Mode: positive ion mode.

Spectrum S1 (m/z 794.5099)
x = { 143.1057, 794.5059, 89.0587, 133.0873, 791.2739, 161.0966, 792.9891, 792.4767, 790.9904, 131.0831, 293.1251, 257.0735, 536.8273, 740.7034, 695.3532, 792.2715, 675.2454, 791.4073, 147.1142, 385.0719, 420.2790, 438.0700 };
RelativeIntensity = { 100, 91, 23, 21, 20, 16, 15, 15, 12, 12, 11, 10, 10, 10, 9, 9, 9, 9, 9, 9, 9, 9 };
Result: By mass alone: 89.0587 C4H9O2+. No formula scored well. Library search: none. RT 276 s.

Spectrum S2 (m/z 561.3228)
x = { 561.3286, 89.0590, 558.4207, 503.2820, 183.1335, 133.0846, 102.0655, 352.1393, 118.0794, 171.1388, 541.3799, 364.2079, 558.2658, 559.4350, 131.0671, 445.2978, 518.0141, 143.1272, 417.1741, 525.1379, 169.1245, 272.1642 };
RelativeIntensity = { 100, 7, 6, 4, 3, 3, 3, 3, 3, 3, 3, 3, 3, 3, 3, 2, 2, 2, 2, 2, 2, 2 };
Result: By mass alone: 102.0655 C3H8N3O+, 89.0590 C4H9O2+. No formula scored well. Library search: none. RT 286 s.

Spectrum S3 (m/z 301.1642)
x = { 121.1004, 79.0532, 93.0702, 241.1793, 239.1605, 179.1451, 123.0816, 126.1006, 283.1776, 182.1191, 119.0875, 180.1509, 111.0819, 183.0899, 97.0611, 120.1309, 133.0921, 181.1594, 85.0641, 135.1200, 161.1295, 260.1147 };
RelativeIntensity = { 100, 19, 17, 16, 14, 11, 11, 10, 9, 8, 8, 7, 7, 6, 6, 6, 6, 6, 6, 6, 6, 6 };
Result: Mass differences fit C6H12O6 to 121.1004. Tentative composition C15H25O6+. RT 284 s.

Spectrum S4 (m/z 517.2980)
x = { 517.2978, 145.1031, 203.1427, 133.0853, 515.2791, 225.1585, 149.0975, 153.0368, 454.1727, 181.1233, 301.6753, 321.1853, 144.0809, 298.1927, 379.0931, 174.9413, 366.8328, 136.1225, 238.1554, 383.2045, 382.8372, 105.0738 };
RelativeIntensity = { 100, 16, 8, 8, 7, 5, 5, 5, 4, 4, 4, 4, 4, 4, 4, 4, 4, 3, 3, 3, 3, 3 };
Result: By mass alone: 144.0809 C10H10N+. No formula scored well. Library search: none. RT 285 s.

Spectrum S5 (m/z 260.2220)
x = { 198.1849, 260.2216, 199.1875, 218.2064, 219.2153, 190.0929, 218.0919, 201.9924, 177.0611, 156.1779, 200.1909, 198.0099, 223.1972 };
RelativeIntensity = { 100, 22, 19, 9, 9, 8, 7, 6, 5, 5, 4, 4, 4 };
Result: C14H30NO3+; most likely C14H29NO3 as [M+H]+. No structure assigned. This scan alone may not settle the call. RT 281 s.

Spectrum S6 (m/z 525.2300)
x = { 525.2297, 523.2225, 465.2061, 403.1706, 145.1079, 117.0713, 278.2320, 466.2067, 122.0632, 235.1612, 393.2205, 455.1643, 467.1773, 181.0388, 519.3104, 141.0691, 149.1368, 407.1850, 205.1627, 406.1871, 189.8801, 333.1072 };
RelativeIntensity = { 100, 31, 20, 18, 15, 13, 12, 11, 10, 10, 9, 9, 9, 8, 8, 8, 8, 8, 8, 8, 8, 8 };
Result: Mass differences fit C2H4O2 to 465.2061. Tentative composition C24H38NaO11+. This scan alone may not settle the call. RT 280 s.

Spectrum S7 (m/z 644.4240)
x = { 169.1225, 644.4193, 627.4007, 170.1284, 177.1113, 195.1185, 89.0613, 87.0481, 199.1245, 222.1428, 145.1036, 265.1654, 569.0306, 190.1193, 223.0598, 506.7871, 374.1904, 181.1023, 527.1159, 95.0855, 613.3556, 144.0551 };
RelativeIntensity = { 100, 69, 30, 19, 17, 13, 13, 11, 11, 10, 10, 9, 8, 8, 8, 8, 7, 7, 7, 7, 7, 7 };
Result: By mass alone: 169.1225 C10H17O2+, 95.0855 C7H11+. No formula scored well. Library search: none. RT 289 s.

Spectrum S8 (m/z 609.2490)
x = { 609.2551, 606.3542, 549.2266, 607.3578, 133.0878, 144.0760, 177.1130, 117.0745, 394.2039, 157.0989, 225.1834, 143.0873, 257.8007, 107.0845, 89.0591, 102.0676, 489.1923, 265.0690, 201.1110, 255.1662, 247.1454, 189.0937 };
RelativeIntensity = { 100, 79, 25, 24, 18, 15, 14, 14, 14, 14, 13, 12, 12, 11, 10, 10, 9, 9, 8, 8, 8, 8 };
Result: Mass differences fit C2H4O2 to 549.2266. Tentative composition C28H42NaO13+. This scan alone may not settle the call. RT 289 s.

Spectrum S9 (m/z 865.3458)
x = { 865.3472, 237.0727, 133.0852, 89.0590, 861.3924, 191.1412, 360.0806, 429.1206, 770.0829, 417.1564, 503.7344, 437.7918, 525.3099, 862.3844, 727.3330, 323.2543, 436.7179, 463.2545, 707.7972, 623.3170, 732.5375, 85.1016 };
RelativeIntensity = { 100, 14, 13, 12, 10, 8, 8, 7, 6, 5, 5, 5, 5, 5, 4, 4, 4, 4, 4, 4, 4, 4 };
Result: By mass alone: 89.0590 C4H9O2+, 85.1016 C6H13+. No formula scored well. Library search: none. RT 277 s.

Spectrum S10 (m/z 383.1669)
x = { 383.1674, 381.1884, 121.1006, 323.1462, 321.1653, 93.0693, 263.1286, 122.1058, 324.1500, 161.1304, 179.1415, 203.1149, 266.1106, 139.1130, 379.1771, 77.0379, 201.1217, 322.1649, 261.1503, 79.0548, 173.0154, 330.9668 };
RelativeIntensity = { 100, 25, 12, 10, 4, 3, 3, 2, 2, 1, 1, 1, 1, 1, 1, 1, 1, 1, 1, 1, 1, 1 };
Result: Mass differences fit C2H4O2 to 323.1462. C17H28NaO8+; most likely C17H28O8 as [M+Na]+. No structure assigned. RT 284 s.
Chance of each structure for C17H28O8 [M+Na]+: 4,6,8-triacetyloxynonan-2-yl acetate, CC(=O)OC(C)CC(CC(CC(C)OC(C)=O)OC(C)=O)OC(C)=O (25%); [5-acetyloxy-3,3-bis(2-acetyloxyethyl)pentyl] acetate, CC(=O)OCCC(CCOC(C)=O)(CCOC(C)=O)CCOC(C)=O (23%); [(2R,3R,4R,5S)-3,4,5-triacetyloxynonan-2-yl] acetate, CCCCC(OC(C)=O)C(OC(C)=O)C(OC(C)=O)C(C)OC(C)=O (8%); none of these (44%)

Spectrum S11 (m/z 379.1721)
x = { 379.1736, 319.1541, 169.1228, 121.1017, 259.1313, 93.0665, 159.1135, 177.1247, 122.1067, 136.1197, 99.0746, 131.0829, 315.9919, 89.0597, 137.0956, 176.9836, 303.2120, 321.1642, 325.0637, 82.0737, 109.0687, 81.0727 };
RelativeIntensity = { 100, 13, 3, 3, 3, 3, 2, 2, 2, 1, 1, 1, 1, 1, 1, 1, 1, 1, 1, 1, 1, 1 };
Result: Peaks explained: 319.1541 C18H23O5+, 169.1228 C10H17O2+. Tentative composition C18H28NaO7+. RT 279 s.

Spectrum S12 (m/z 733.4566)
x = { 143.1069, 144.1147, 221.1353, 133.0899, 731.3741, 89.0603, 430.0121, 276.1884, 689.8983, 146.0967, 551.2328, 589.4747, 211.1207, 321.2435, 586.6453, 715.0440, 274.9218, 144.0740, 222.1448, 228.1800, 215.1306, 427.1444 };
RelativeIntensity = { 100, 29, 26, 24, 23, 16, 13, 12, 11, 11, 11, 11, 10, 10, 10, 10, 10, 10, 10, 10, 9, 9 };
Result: By mass alone: 146.0967 C10H12N+, 143.1069 C8H15O2+, 89.0603 C4H9O2+. No formula scored well. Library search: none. RT 275 s.

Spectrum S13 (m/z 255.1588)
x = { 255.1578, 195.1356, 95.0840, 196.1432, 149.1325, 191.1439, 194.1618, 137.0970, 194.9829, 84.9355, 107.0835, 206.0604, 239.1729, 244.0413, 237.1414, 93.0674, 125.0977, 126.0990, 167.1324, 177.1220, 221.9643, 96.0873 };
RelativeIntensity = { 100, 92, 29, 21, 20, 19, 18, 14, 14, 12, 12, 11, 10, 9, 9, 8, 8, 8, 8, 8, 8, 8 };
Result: Tentative composition C14H23O4+. This scan alone may not settle the call. Some main peaks are unassigned, so the spectrum may be mixed. RT 276 s.

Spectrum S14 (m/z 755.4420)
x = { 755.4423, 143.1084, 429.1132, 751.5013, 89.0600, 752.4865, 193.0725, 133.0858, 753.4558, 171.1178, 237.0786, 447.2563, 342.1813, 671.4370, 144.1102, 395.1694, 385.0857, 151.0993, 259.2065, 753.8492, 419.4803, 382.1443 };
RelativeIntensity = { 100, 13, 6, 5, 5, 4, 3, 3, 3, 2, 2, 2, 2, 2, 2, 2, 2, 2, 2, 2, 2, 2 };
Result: By mass alone: 89.0600 C4H9O2+. No formula scored well. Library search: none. RT 274 s.

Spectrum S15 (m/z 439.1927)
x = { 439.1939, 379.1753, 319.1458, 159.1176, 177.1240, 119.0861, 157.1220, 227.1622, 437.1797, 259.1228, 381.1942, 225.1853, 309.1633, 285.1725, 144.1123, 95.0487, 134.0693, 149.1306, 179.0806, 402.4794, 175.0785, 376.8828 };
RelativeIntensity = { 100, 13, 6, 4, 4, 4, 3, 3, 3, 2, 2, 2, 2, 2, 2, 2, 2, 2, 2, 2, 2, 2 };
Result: Tentative composition C20H32NaO9+. This scan alone may not settle the call. RT 281 s.

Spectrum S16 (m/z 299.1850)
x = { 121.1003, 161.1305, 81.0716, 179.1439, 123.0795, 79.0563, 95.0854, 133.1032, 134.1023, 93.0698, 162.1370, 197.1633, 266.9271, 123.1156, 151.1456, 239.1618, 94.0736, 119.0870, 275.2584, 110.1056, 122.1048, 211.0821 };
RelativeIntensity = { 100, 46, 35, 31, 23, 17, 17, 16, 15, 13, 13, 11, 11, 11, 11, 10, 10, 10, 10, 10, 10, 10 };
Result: Tentative composition C16H27O5+. RT 287 s.

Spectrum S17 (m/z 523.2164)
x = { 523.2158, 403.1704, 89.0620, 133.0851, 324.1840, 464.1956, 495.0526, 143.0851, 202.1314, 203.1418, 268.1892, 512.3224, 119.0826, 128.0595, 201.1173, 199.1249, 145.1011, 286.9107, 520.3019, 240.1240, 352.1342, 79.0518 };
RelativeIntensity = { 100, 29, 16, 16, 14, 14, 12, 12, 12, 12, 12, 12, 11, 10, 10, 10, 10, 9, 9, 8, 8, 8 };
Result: Tentative composition C24H36NaO11+. This scan alone may not settle the call. RT 275 s.

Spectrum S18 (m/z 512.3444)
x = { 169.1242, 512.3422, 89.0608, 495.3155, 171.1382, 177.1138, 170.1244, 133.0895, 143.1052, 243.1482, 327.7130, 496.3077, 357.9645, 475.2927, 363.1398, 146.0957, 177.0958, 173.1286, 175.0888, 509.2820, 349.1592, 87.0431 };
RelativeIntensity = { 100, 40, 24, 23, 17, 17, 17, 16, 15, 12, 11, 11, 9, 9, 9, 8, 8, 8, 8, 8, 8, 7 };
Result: Mass differences fit NH3 to 495.3155. By mass alone: 171.1382 C10H19O2+, 146.0957 C10H12N+, 87.0431 C4H7O2+. No formula scored well. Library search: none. RT 284 s.

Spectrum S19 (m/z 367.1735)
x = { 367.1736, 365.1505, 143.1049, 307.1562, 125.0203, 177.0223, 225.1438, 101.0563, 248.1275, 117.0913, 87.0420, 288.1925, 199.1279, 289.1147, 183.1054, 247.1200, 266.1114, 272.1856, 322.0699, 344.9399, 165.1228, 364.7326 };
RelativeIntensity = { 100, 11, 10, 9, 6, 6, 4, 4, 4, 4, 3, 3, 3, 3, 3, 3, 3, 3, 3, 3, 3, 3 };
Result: Tentative composition C17H28NaO7+. This scan alone may not settle the call. RT 275 s.

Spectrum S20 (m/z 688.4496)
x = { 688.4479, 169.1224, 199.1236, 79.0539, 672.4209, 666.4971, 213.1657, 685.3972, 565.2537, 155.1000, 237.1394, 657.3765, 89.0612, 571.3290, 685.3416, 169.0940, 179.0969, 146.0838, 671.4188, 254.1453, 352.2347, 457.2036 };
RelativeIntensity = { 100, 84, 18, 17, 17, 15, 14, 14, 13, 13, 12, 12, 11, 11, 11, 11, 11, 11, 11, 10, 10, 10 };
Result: Mass differences fit NH3 to 671.4188. By mass alone: 169.1224 C10H17O2+, 79.0539 C6H7+. No formula scored well. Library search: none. RT 290 s.

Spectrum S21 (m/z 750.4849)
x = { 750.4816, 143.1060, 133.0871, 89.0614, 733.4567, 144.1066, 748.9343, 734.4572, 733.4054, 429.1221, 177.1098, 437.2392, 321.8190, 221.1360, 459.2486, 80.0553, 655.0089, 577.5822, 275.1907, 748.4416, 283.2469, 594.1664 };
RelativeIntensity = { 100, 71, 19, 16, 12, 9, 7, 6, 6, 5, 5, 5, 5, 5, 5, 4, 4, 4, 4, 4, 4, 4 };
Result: Mass differences fit NH3 to 733.4567. C34H72NO16+; most likely C34H68O16 as [M+NH4]+. No structure assigned. This scan alone may not settle the call. RT 275 s.
Chance of each structure for C34H68O16 [M+NH4]+: CCCCCC(=O)OCCOCCOCCOCCOCCOCCOCCOCCOCCOCCOCCOCCOCCOCCO (in silico) (13%); none of these (87%)

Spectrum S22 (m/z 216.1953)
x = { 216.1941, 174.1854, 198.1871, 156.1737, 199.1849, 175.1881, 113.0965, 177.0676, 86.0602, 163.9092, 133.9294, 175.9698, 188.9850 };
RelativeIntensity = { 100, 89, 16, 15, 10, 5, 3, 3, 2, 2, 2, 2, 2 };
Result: Mass differences fit C2H2O to 174.1854, C2H4O2 to 156.1737. C12H26NO2+; most likely C12H25NO2 as [M+H]+. No structure assigned. This scan alone may not settle the call. RT 277 s.
Chance of each structure for C12H25NO2 [M+H]+: CC(=O)NCCCCCCCCCCO (in silico) (13%); CCCCCCCCN(CCO)C(C)=O (in silico) (4%); none of these (83%)

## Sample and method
Organism: Homo sapiens
MS platform: maXis
Study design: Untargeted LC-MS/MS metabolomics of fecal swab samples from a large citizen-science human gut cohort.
Material: feces
Extract: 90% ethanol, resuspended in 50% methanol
Data set: AmericanGut3K dataset
